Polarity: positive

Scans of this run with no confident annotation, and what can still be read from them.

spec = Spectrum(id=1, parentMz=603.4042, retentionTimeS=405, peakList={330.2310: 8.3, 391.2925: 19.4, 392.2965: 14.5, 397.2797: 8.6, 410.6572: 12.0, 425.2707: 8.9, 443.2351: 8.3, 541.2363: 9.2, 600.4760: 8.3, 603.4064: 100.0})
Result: Best ion formula, uncertain: C30H60NaO10+. This ion alone may not settle the call.

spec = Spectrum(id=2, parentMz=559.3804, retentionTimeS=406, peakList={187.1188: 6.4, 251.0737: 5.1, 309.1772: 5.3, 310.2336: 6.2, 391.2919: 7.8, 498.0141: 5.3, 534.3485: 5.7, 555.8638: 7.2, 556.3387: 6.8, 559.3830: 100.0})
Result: Best ion formula, uncertain: C28H56NaO9+. A better scan would help confirm this.

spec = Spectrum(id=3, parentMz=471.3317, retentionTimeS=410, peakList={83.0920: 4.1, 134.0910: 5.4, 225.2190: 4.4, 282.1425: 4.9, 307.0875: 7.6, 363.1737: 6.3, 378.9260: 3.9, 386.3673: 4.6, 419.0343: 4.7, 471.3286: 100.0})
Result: Best ion formula, uncertain: C24H48NaO7+. This ion alone may not settle the call.

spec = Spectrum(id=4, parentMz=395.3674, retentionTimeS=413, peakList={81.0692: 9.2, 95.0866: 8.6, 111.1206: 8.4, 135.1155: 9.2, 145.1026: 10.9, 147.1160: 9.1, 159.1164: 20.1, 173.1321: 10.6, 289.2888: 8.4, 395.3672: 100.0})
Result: Best ion formula, uncertain: C29H47+.

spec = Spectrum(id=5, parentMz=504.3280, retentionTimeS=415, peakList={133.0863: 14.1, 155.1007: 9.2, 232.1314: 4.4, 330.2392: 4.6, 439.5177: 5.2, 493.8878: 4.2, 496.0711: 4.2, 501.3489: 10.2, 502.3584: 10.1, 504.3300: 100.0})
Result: Small ions: 133.0863 C6H13O3+. Often a marker: 133.0863 (polyethylene glycol unit); isomers are possible.

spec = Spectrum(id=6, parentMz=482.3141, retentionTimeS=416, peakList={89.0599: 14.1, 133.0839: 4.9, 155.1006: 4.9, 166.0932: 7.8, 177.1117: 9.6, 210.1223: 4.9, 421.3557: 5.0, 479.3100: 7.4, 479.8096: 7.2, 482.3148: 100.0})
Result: Small ions: 89.0599 C4H9O2+. Often a marker: 89.0599 (polyethylene glycol unit); isomers are possible.

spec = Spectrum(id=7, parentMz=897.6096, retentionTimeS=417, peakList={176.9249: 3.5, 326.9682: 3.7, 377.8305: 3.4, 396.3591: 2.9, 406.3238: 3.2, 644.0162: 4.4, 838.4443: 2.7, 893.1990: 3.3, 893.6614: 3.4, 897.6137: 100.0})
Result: Best ion formula, uncertain: C44H90NaO16+. This ion alone may not settle the call.

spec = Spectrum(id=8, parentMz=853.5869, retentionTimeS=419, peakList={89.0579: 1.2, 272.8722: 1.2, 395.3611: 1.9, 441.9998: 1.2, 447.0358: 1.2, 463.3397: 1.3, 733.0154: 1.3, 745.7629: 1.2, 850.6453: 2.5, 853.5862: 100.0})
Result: Best ion formula, uncertain: C42H86NaO15+. This ion alone may not settle the call.

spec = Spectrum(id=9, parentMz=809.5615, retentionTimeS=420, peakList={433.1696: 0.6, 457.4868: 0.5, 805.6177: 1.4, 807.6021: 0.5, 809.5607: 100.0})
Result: Best ion formula, uncertain: C40H82NaO14+. This ion alone may not settle the call.

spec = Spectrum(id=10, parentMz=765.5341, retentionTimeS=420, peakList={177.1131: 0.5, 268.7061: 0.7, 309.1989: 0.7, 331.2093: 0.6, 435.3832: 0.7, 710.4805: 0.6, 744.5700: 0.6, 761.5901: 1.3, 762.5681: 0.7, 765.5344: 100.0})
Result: Best ion formula, uncertain: C38H78NaO13+. This ion alone may not settle the call.

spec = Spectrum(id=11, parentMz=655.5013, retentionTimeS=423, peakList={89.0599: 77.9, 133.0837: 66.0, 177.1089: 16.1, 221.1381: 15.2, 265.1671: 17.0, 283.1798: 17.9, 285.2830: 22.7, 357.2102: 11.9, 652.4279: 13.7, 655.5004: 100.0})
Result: Composition C34H71O11+; not identified further. A better scan would help confirm this.

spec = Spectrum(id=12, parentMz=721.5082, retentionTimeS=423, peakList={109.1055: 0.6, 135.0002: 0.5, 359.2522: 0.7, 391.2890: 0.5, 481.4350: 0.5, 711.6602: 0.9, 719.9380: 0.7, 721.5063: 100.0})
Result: Best ion formula, uncertain: C36H74NaO12+. This ion alone may not settle the call.

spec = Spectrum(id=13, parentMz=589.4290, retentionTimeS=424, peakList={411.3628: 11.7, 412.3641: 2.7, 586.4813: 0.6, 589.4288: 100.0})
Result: Best ion formula, uncertain: C30H62NaO9+. This ion alone may not settle the call.

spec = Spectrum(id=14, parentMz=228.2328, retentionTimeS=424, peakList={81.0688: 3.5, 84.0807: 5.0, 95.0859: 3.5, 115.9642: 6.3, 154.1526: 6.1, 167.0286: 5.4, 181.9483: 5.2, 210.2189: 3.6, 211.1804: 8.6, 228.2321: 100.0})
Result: Best ion formula, uncertain: C14H30NO+. A better scan would help confirm this.

spec = Spectrum(id=15, parentMz=611.4745, retentionTimeS=424, peakList={85.0994: 26.0, 89.0594: (99.0, "C4H9O2+"), 117.0921: 17.2, 133.0864: (70.9, "C6H13O3+"), 161.1220: 17.9, 177.1123: (44.9, "C8H17O4+"), 178.1162: 23.3, 285.2788: (20.9, "C18H37O2+"), 415.2490: 32.4, 611.4737: (100.0, "C32H67O10+ (precursor)")})
Result: Ion C32H67O10+, likely [M+H]+ of C32H66O10; structure open. A better scan would help confirm this.
Candidates for C32H66O10 [M+H]+, with the chance of each: CCCCCCCCCCCCCCOCCOCCOCCOCCOCCOCCOCCOCCOCCO 31%; CC(C)(C)OCCCCCCCCCCCCOCCOCCOCCOCCOCCOCCOCCOCCO 5%; CCCCCCCCCCCCOCCCCOCCOCCOCCOCCOCCOCCOCCOCCO 3%; other 61%

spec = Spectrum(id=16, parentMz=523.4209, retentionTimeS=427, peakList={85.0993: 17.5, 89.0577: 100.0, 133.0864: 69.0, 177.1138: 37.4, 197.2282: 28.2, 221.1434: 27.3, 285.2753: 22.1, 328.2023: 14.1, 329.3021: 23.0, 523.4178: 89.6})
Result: Best ion formula, uncertain: C28H59O8+. A better scan would help confirm this.

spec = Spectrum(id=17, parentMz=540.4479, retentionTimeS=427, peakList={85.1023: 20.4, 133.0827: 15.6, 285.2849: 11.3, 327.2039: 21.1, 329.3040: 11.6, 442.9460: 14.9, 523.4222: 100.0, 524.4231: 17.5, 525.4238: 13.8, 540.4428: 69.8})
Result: Best ion formula, uncertain: C28H62NO8+. A better scan would help confirm this.

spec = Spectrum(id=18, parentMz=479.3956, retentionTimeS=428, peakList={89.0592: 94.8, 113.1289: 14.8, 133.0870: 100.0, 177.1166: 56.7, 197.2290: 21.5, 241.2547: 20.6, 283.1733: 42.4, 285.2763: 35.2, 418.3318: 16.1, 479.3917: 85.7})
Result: Best ion formula, uncertain: C26H55O7+. A better scan would help confirm this.

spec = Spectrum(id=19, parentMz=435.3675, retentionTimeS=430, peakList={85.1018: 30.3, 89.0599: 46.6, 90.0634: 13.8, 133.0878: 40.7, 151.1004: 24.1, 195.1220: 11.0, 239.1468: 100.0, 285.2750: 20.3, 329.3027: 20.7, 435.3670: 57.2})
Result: Composition C24H51O6+; not identified further. A better scan would help confirm this.

spec = Spectrum(id=20, parentMz=396.3585, retentionTimeS=430, peakList={113.0712: (90.9, "C5H9N2O+"), 114.0776: 9.7, 130.0969: (54.0, "C5H12N3O+"), 131.1017: 8.2, 134.0804: 4.0, 310.3111: (14.8, "C20H40NO+ loss of C3H6N2O"), 375.0495: 4.1, 396.3596: (100.0, "C23H46N3O2+ (precursor)")})
Result: Ion C23H46N3O2+, likely [M+H]+ of C23H45N3O2; structure open.
Candidates for C23H45N3O2 [M+H]+, with the chance of each: CCCCCCCCCCCCCCCCCC(=O)NCCN1CCNC1=O (in silico) 20%; other 80%

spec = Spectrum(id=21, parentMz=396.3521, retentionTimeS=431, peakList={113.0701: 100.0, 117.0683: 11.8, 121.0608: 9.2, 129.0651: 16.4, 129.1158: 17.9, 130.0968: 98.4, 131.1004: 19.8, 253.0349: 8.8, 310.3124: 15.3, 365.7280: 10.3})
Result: Small ions: 130.0968 C5H12N3O+, 129.0651 C5H9N2O2+, 113.0701 C5H9N2O+.

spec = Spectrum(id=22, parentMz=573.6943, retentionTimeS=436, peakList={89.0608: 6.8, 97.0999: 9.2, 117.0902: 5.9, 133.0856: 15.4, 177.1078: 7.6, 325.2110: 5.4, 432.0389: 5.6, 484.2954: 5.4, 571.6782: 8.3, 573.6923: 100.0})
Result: Small ions: 133.0856 C6H13O3+. Often a marker: 133.0856 (polyethylene glycol unit); isomers are possible.

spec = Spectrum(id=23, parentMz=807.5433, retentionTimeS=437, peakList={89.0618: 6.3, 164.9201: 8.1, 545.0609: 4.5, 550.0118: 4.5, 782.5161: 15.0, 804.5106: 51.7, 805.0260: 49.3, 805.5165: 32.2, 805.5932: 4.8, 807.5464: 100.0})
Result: Best ion formula, uncertain: C40H80NaO14+. This ion alone may not settle the call. Some main peaks are unassigned, so the spectrum may be mixed.

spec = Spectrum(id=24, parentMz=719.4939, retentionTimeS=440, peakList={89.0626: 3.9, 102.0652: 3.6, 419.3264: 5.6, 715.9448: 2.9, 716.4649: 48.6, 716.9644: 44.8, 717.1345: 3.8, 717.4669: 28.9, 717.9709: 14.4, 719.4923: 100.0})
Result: Best ion formula, uncertain: C36H72NaO12+.

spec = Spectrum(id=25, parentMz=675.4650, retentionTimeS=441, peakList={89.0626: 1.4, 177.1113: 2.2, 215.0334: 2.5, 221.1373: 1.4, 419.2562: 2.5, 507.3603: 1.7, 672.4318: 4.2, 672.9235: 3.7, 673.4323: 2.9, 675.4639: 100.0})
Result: Best ion formula, uncertain: C34H68NaO11+. A better scan would help confirm this.

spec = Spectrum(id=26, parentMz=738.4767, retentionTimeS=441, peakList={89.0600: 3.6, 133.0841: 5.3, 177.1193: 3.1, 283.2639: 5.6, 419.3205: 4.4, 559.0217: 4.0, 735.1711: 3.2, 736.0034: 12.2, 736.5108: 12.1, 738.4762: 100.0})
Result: Small ions: 89.0600 C4H9O2+. Often a marker: 89.0600 (polyethylene glycol unit); isomers are possible.

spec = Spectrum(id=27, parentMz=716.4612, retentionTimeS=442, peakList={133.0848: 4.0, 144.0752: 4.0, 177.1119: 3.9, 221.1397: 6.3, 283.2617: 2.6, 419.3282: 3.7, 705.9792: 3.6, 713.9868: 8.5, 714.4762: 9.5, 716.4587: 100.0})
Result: Best ion formula, uncertain: C34H70NO12S+. A better scan would help confirm this.

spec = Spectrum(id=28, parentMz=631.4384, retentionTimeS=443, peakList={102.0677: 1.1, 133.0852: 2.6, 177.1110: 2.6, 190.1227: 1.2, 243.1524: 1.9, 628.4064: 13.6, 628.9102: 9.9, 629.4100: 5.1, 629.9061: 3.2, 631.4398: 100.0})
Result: Best ion formula, uncertain: C32H64NaO10+.

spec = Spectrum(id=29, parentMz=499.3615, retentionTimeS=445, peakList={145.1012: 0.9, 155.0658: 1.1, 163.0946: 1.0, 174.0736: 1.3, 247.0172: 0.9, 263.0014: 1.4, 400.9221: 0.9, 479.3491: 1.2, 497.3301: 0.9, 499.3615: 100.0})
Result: Composition C26H52NaO7+; not identified further. This ion alone may not settle the call.

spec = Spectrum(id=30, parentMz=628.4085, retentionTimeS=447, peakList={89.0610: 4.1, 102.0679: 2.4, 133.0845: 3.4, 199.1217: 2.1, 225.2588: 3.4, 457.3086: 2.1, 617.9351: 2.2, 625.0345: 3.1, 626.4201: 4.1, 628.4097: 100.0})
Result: Best ion formula, uncertain: C30H62NO10S+. A better scan would help confirm this.

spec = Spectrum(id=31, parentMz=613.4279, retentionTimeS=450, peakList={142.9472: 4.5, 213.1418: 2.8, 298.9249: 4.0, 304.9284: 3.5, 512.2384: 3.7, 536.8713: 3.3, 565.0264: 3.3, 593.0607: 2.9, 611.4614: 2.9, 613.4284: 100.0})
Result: Best ion formula, uncertain: C32H62NaO9+. A better scan would help confirm this.

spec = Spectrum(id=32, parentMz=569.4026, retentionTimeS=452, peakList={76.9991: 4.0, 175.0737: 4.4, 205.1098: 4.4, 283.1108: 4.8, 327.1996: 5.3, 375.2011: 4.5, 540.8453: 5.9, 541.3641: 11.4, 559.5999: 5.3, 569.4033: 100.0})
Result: Best ion formula, uncertain: C30H58NaO8+. A better scan would help confirm this.

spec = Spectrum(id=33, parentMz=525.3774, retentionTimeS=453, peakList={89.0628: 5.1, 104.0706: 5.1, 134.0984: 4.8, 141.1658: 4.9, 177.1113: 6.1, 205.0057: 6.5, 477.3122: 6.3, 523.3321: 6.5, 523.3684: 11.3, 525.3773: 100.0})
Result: Best ion formula, uncertain: C28H54NaO7+. A better scan would help confirm this.

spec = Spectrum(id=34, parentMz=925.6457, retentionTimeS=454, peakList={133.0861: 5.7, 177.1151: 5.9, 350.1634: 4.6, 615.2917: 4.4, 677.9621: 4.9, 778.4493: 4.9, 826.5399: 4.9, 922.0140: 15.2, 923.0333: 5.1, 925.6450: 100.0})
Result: Best ion formula, uncertain: C46H94NaO16+. This ion alone may not settle the call.
